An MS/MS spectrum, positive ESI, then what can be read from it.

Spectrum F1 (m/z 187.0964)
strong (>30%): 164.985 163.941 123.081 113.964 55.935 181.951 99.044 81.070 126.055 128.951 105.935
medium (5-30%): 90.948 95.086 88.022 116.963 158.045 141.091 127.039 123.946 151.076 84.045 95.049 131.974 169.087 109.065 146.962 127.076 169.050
Ion C9H15O4+, likely [M+H]+ of C9H14O4; structure open. Much of the strong signal is not assigned to this ion. tR 0.6 min.

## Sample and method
Organism or sample type: Homo sapiens
Instrument: Q Exactive
This injection: extract: ethanol-water (9:1); time: day 2; method: C18 reverse phase, positive ESI, Q Exactive; material: feces
Accession: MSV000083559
